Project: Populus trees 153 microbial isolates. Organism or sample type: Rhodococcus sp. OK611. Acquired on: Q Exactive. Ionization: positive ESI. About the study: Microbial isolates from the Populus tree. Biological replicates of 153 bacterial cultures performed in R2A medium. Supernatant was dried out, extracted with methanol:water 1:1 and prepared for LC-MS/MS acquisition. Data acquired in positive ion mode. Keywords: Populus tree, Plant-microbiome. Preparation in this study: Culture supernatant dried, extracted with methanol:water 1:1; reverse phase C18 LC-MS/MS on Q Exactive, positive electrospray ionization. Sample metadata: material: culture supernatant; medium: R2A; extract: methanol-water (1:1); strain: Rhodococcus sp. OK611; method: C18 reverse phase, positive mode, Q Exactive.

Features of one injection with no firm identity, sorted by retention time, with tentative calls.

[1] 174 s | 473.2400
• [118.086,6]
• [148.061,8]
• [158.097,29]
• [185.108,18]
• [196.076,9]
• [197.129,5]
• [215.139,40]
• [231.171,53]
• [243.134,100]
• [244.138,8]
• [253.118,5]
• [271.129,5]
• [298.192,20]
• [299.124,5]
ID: C24H33N4O6+; most likely C24H32N4O6 as [M+H]+. No structure assigned. This scan alone may not settle the call. (p = 0.83).
Fragment ions: 118.086 C5H12NO2+ | 148.061 C5H10NO4+ | 158.097 C11H12N+ | 185.108 C12H13N2+ | 196.076 C13H10NO+ | 215.139 C10H19N2O3+ | 231.171 C11H23N2O3+ | 243.134 C11H19N2O4+ | 253.118 C12H17N2O4+ | 271.129 C12H19N2O5+ | 298.192 C18H24N3O+ | 299.124 C13H19N2O6+

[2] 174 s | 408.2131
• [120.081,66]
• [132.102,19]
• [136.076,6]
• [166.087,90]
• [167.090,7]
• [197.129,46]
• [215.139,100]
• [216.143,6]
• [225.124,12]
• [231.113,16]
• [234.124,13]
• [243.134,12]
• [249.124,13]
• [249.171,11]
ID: Tentatively Glu-Leu-Phe, CC(C)CC(NC(=O)C(N)CCC(=O)O)C(=O)NC(Cc1ccccc1)C(=O)O or a related isomer (C20H29N3O6, [M+H]+). Class: Polypeptides. (p = 0.52).
Fragment ions: 132.102 C6H14NO2+ | 136.076 C8H10NO+ | 166.087 C9H12NO2+ | 215.139 C10H19N2O3+ | 225.124 C11H17N2O3+ | 231.113 C13H15N2O2+ | 234.124 C12H16N3O2+ | 243.134 C11H19N2O4+ | 249.124 C13H17N2O3+
Chance of each structure for C20H29N3O6 [M+H]+: Glu-Leu-Phe, CC(C)CC(NC(=O)C(N)CCC(=O)O)C(=O)NC(Cc1ccccc1)C(=O)O, p=27% | other, p=73%

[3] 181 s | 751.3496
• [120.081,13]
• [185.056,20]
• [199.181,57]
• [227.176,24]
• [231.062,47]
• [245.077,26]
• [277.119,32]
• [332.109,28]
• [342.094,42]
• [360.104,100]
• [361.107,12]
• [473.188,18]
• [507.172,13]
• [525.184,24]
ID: C34H51N6O13+; most likely C34H50N6O13 as [M+H]+. No structure assigned. Class: Carboxylic acids and derivatives. (p = 0.90).
Fragment ions: 185.056 C7H9N2O4+ | 199.181 C11H23N2O+ | 227.176 C12H23N2O2+ | 231.062 C8H11N2O6+ | 245.077 C9H13N2O6+ | 332.109 C12H18N3O8+ | 342.094 C13H16N3O8+ | 360.104 C13H18N3O9+ | 473.188 C19H29N4O10+ | 507.172 C22H27N4O10+ | 525.184 C22H29N4O11+

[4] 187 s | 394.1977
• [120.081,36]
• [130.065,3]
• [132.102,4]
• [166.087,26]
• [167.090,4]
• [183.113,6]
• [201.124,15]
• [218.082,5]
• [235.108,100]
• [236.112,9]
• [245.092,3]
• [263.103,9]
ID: C19H28N3O6+; most likely C19H27N3O6 as [M+H]+. No structure assigned. (p = 1.00).
Fragment ions: 166.087 C9H12NO2+ | 183.113 C9H15N2O2+ | 201.124 C9H17N2O3+ | 218.082 C12H12NO3+ | 235.108 C12H15N2O3+ | 263.103 C13H15N2O4+
Chance of each structure for C19H27N3O6 [M+H]+: Asp-Phe-Leu, CC(C)CC(NC(=O)C(Cc1ccccc1)NC(=O)C(N)CC(=O)O)C(=O)O, p=11% | Asp-Phe-Ile, CCC(C)C(NC(=O)C(Cc1ccccc1)NC(=O)C(N)CC(=O)O)C(=O)O, p=8% | other, p=81%

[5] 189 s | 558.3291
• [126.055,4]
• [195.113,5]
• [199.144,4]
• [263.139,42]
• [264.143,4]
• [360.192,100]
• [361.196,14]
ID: Likely CC(C)C(N)C(=O)NC(C(=O)N1CCCC1C(=O)N1CCCC1C(=O)NC(Cc1ccccc1)C(=O)O)C(C)C or a close isomer (C29H43N5O6, [M+H]+). Class: Polypeptides. (p = 0.78).
Fragment ions: 195.113 C10H15N2O2+ | 199.144 C10H19N2O2+ | 263.139 C14H19N2O3+ | 360.192 C19H26N3O4+
Chance of each structure for C29H43N5O6 [M+H]+: CC(C)C(N)C(=O)NC(C(=O)N1CCCC1C(=O)N1CCCC1C(=O)NC(Cc1ccccc1)C(=O)O)C(C)C, p=78% | other, p=22%

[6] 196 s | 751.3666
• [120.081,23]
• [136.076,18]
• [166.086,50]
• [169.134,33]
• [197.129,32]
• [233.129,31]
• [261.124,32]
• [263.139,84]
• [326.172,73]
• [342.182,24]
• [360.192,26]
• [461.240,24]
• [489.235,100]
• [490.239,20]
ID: Likely CC(C)C(NC(=O)C1CCCN1C(=O)C(N)Cc1ccc(O)cc1)C(=O)NC(CCC(=O)O)C(=O)N1CCCC1C(=O)NC(Cc1ccccc1)C(=O)O or a close isomer (C38H50N6O10, [M+H]+). Class: Carboxylic acids and derivatives. (p = 0.78).
Fragment ions: 136.076 C8H10NO+ | 166.086 C9H12NO2+ | 169.134 C9H17N2O+ | 233.129 C13H17N2O2+ | 261.124 C14H17N2O3+ | 263.139 C14H19N2O3+ | 326.172 C15H24N3O5+ | 342.182 C19H24N3O3+ | 360.192 C19H26N3O4+ | 489.235 C24H33N4O7+
Chance of each structure for C38H50N6O10 [M+H]+: CC(C)C(NC(=O)C1CCCN1C(=O)C(N)Cc1ccc(O)cc1)C(=O)NC(CCC(=O)O)C(=O)N1CCCC1C(=O)NC(Cc1ccccc1)C(=O)O, p=78% | other, p=22%

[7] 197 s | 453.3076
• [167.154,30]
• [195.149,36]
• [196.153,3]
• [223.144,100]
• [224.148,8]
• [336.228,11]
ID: C23H41N4O5+; most likely C23H40N4O5 as [M+H]+. No structure assigned. (p = 0.73).
Fragment ions: 167.154 C10H19N2+ | 195.149 C11H19N2O+ | 223.144 C12H19N2O2+ | 336.228 C18H30N3O3+

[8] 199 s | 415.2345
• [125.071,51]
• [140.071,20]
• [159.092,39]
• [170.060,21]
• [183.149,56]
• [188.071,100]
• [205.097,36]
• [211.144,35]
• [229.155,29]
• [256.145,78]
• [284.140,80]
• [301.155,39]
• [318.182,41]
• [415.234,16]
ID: Tentatively CCC(C)C(NC(=O)C(Cc1c[nH]c2ccccc12)NC(=O)C1CCCN1)C(=O)O or a related isomer (C22H30N4O4, [M+H]+). Class: Carboxylic acids and derivatives. (p = 0.51).
Fragment ions: 125.071 C6H9N2O+ | 140.071 C7H10NO2+ | 159.092 C10H11N2+ | 170.060 C11H8NO+ | 183.149 C10H19N2O+ | 188.071 C11H10NO2+ | 205.097 C11H13N2O2+ | 211.144 C11H19N2O2+ | 229.155 C11H21N2O3+ | 256.145 C15H18N3O+ | 284.140 C16H18N3O2+ | 301.155 C17H21N2O3+ | 318.182 C17H24N3O3+ loss of C5H7NO | 415.234 C22H31N4O4+ (precursor)

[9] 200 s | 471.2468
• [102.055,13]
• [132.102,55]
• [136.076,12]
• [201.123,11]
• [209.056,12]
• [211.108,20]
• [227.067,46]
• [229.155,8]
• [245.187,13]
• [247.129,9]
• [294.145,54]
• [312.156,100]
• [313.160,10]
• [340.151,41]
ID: Best ion formula, uncertain: C21H35N4O8+. (p = 0.58).
Fragment ions: 102.055 C4H8NO2+ | 132.102 C6H14NO2+ | 136.076 C8H10NO+ | 201.123 C9H17N2O3+ | 209.056 C9H9N2O4+ | 211.108 C10H15N2O3+ | 227.067 C9H11N2O5+ | 229.155 C11H21N2O3+ | 245.187 C12H25N2O3+ | 247.129 C10H19N2O5+ | 294.145 C14H20N3O4+ | 312.156 C14H22N3O5+ | 340.151 C15H22N3O6+

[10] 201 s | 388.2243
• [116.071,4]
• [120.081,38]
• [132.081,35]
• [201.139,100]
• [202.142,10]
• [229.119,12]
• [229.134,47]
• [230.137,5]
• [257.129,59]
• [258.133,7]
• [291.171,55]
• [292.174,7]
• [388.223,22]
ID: C21H30N3O4+; most likely C21H29N3O4 as [M+H]+. No structure assigned. Class: Carboxylic acids and derivatives. (p = 0.87).
Fragment ions: 116.071 C5H10NO2+ | 132.081 C9H10N+ | 201.139 C13H17N2+ | 229.119 C10H17N2O4+ | 229.134 C14H17N2O+ | 257.129 C15H17N2O2+ | 291.171 C16H23N2O3+ loss of C5H7NO | 388.223 C21H30N3O4+ (precursor)

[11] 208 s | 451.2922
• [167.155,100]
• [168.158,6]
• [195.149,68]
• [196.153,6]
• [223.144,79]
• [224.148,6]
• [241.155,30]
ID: Best ion formula, uncertain: C23H39N4O5+. (p = 0.73).
Fragment ions: 167.155 C10H19N2+ | 195.149 C11H19N2O+ | 223.144 C12H19N2O2+ | 241.155 C12H21N2O3+

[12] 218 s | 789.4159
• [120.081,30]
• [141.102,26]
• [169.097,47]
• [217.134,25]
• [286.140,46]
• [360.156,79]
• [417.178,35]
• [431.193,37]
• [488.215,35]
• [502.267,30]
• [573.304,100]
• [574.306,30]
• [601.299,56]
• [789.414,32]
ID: Best ion formula, uncertain: C37H57N8O11+. (p = 0.65).
Fragment ions: 141.102 C7H13N2O+ | 169.097 C8H13N2O2+ | 217.134 C13H17N2O+ | 286.140 C12H20N3O5+ | 488.215 C23H30N5O7+ | 601.299 C29H41N6O8+ | 789.414 C37H57N8O11+ (precursor)

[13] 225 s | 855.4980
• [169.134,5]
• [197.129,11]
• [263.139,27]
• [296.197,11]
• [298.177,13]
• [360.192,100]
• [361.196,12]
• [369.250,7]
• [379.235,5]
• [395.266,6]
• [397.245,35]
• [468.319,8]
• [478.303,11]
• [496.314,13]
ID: Tentatively CC(C)C(NC(=O)C(NC(=O)C1CCCN1C(=O)C(N)C(C)O)C(C)C)C(=O)NC(C(=O)N1CCCC1C(=O)N1CCCC1C(=O)NC(Cc1ccccc1)C(=O)O)C(C)C or a related isomer (C43H66N8O10, [M+H]+). Class: Polypeptides. (p = 0.63).
Fragment ions: 169.134 C9H17N2O+ | 263.139 C14H19N2O3+ | 296.197 C15H26N3O3+
Chance of each structure for C43H66N8O10 [M+H]+: CC(C)C(NC(=O)C(NC(=O)C1CCCN1C(=O)C(N)C(C)O)C(C)C)C(=O)NC(C(=O)N1CCCC1C(=O)N1CCCC1C(=O)NC(Cc1ccccc1)C(=O)O)C(C)C, p=63% | other, p=37%

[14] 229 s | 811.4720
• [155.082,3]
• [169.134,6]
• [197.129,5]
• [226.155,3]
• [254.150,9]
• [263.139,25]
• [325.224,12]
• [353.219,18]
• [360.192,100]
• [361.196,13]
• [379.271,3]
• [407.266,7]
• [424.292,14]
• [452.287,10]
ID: Best ion formula, uncertain: C41H63N8O9+. (p = 0.76).
Fragment ions: 169.134 C9H17N2O+ | 254.150 C12H20N3O3+ | 263.139 C14H19N2O3+ | 325.224 C16H29N4O3+

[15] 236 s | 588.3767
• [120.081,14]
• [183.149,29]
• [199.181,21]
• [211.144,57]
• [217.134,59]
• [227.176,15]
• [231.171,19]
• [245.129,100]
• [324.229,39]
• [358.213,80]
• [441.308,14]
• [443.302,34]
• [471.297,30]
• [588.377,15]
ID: Tentatively CCC(C)C(NC(=O)C1CCCN1C(=O)C(N)Cc1ccccc1)C(=O)NC(CC(C)C)C(=O)NC(C(=O)O)C(C)C or a related isomer (C31H49N5O6, [M+H]+). Class: Polypeptides. (p = 0.52).
Fragment ions: 183.149 C10H19N2O+ | 199.181 C11H23N2O+ | 211.144 C11H19N2O2+ | 217.134 C13H17N2O+ | 227.176 C12H23N2O2+ | 231.171 C11H23N2O3+ | 245.129 C14H17N2O2+ | 324.229 C17H30N3O3+ | 358.213 C20H28N3O3+ | 441.308 C22H41N4O5+ | 443.302 C25H39N4O3+ | 471.297 C26H39N4O4+ | 588.377 C31H50N5O6+ (precursor)
Chance of each structure for C31H49N5O6 [M+H]+: CCC(C)C(NC(=O)C(NC(=O)C1CCCN1C(=O)C(N)Cc1ccccc1)C(C)CC)C(=O)NC(C(=O)O)C(C)C, p=15% | CCC(C)C(NC(=O)C1CCCN1C(=O)C(N)Cc1ccccc1)C(=O)NC(CC(C)C)C(=O)NC(C(=O)O)C(C)C, p=4% | other, p=81%

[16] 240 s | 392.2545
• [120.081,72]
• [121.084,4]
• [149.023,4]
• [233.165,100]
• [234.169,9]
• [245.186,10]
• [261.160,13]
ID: Tentatively Phe-Leu-Leu, CC(C)CC(NC(=O)C(CC(C)C)NC(=O)C(N)Cc1ccccc1)C(=O)O or a related isomer (C21H33N3O4, [M+H]+). Class: Polypeptides. (p = 0.53).
Fragment ions: 149.023 C8H5O3+ | 233.165 C14H21N2O+ | 245.186 C12H25N2O3+ | 261.160 C15H21N2O2+
Chance of each structure for C21H33N3O4 [M+H]+: Phe-Leu-Leu, CC(C)CC(NC(=O)C(CC(C)C)NC(=O)C(N)Cc1ccccc1)C(=O)O, p=34% | Phe-Leu-Ile, CCC(C)C(NC(=O)C(CC(C)C)NC(=O)C(N)Cc1ccccc1)C(=O)O, p=14% | Phe-Ile-Leu, CCC(C)C(NC(=O)C(N)Cc1ccccc1)C(=O)NC(CC(C)C)C(=O)O, p=8% | Phe-Ile-Ile, CCC(C)C(NC(=O)C(NC(=O)C(N)Cc1ccccc1)C(C)CC)C(=O)O, p=5% | other, p=39%

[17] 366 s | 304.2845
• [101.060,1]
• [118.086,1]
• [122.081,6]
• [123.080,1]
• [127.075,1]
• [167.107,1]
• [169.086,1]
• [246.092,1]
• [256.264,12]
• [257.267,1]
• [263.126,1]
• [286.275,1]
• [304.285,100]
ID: Tentatively N,N-bis(2-hydroxyethyl)tridecan-1-amine oxide, CCCCCCCCCCCCC[N+]([O-])(CCO)CCO or a related isomer (C17H37NO3, [M+H]+). Class: Organonitrogen compounds. (p = 0.67).
Fragment ions: 101.060 C5H9O2+ | 118.086 C5H12NO2+ | 122.081 C4H12NO3+ | 123.080 C8H11O+ | 127.075 C7H11O2+ | 256.264 C16H34NO+ loss of CH4O2 | 286.275 C17H36NO2+ loss of H2O | 304.285 C17H38NO3+ (precursor)
Chance of each structure for C17H37NO3 [M+H]+: N,N-bis(2-hydroxyethyl)tridecan-1-amine oxide, CCCCCCCCCCCCC[N+]([O-])(CCO)CCO, p=67% | other, p=33%

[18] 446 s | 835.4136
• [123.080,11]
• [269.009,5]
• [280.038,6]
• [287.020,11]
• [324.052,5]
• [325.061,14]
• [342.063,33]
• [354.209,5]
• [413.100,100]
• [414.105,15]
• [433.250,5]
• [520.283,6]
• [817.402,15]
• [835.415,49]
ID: Mass differences fit H2O to 817.402. Small ions: 123.080 C8H11O+.

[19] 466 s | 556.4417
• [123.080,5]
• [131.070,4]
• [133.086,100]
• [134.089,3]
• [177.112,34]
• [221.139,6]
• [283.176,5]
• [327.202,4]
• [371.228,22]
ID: Tentatively Octaethylene glycol monododecyl ether, CCCCCCCCCCCCOCCOCCOCCOCCOCCOCCOCCOCCO or a related isomer (C28H58O9, [M+NH4]+). Class: Organooxygen compounds. (p = 0.67).
Fragment ions: 123.080 C8H11O+ | 133.086 C6H13O3+ | 177.112 C8H17O4+ | 221.139 C10H21O5+ | 283.176 C12H27O7+ | 371.228 C16H35O9+
Chance of each structure for C28H58O9 [M+NH4]+: Octaethylene glycol monododecyl ether, CCCCCCCCCCCCOCCOCCOCCOCCOCCOCCOCCOCCO, p=67% | other, p=33%

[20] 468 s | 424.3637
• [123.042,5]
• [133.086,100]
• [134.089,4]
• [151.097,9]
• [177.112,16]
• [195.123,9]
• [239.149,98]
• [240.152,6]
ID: Likely Laureth-5, CCCCCCCCCCCCOCCOCCOCCOCCOCCO or a close isomer (C22H46O6, [M+NH4]+). Class: Organooxygen compounds. (p = 0.79).
Fragment ions: 151.097 C6H15O4+ | 195.123 C8H19O5+ | 239.149 C10H23O6+
Chance of each structure for C22H46O6 [M+NH4]+: Laureth-5, CCCCCCCCCCCCOCCOCCOCCOCCOCCO, p=44% | CCCCCCCCCCC(C)OCCOCCOCCOCCOCCO, p=17% | CCCCCCCCCC(CC)OCCOCCOCCOCCOCCO, p=4% | CCCCCCCC(CCCC)OCCOCCOCCOCCOCCO, p=3% | other, p=32%

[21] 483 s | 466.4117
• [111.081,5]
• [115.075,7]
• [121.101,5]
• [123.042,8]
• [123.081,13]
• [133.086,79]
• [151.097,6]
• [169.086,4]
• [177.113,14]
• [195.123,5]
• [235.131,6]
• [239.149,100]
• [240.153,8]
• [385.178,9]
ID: Best ion formula, uncertain: C25H56NO6+. (p = 0.57).
Fragment ions: 111.081 C7H11O+ | 115.075 C6H11O2+ | 121.101 C9H13+ | 123.081 C8H11O+ | 151.097 C6H15O4+ | 169.086 C9H13O3+ | 195.123 C8H19O5+ | 239.149 C10H23O6+
Chance of each structure for C25H52O6 [M+NH4]+: CCCCCCCCCCCCCCCOCCOCCOCCOCCOCCO, p=22% | CCCCCCCCCCCCCC(C)OCCOCCOCCOCCOCCO (in silico), p=3% | other, p=75%

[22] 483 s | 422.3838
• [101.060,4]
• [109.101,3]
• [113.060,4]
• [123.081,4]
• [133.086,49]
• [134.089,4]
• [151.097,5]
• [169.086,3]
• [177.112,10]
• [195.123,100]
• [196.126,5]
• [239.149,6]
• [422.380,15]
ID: C23H52NO5+; most likely C23H48O5 as [M+NH4]+. No structure assigned. Class: Organooxygen compounds. (p = 0.84).
Fragment ions: 113.060 C6H9O2+ | 123.081 C8H11O+ | 151.097 C6H15O4+ | 195.123 C8H19O5+ | 422.380 C23H52NO5+ (precursor)
Chance of each structure for C23H48O5 [M+NH4]+: 2-[2-[2-(2-pentadecoxyethoxy)ethoxy]ethoxy]ethanol, CCCCCCCCCCCCCCCOCCOCCOCCOCCO, p=48% | other, p=52%

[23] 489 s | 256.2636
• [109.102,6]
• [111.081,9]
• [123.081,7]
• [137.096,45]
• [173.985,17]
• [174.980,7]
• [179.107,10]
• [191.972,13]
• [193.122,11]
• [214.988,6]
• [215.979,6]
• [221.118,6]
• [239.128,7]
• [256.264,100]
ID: Composition C16H34NO+; not identified further. Possibly formed in the source.

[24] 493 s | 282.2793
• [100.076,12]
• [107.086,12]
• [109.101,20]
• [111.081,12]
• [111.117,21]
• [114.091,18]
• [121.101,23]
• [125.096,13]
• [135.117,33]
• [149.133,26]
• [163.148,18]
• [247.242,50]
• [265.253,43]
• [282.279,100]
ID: Tentatively the lipid FA 18:1 amide (C18H35NO, [M+H]+). (p = 0.52).
Fragment ions: 100.076 C5H10NO+ | 107.086 C8H11+ | 109.101 C8H13+ | 111.081 C7H11O+ | 111.117 C8H15+ | 114.091 C6H12NO+ | 121.101 C9H13+ | 125.096 C8H13O+ | 135.117 C10H15+ | 149.133 C11H17+ | 247.242 C18H31+ loss of H2O + NH3 | 265.253 C18H33O+ loss of NH3 | 282.279 C18H36NO+ (precursor)

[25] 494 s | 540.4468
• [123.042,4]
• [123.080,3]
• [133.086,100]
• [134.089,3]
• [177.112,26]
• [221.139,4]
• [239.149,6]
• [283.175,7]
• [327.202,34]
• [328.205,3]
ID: Tentatively CCCCCCCCCCCCCCOCCOCCOCCOCCOCCOCCOCCO or a related isomer (C28H58O8, [M+NH4]+). Class: Organooxygen compounds. (p = 0.51).
Fragment ions: 239.149 C10H23O6+ | 283.175 C12H27O7+ | 327.202 C14H31O8+
Chance of each structure for C28H58O8 [M+NH4]+: CCCCCCCCCCCCCCOCCOCCOCCOCCOCCOCCOCCO, p=51% | CCCCCCCCCCCCC(C)OCCOCCOCCOCCOCCOCCOCCO (in silico), p=3% | other, p=46%

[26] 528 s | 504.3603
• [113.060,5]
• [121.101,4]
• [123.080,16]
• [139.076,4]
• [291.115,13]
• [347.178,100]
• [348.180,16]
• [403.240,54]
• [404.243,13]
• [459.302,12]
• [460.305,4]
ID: Mass differences fit C2H7N to 459.302. Small ions: 123.080 C8H11O+, 113.060 C6H9O2+.

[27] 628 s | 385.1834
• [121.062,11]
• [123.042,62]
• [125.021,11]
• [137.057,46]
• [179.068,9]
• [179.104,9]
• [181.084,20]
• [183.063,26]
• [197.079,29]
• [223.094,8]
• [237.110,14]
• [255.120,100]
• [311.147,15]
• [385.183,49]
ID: Best ion formula, uncertain: C17H30NaO8+. (p = 0.60).
Fragment ions: 121.062 C6H10NaO+ | 123.042 C5H8NaO2+ | 125.021 C4H6NaO3+ | 137.057 C6H10NaO2+ | 179.068 C8H12NaO3+ | 179.104 C9H16NaO2+ | 181.084 C8H14NaO3+ | 183.063 C7H12NaO4+ | 197.079 C8H14NaO4+ | 223.094 C10H16NaO4+ | 237.110 C11H18NaO4+ | 255.120 C11H20NaO5+ | 311.147 C14H24NaO6+ loss of C3H6O2 | 385.183 C17H30NaO8+ (precursor)

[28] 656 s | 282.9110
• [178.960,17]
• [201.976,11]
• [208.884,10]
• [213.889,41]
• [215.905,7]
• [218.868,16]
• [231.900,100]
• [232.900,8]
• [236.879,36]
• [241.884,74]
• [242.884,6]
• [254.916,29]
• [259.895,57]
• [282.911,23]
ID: Likely inorganic or metal-containing ion. (p = 0.80)
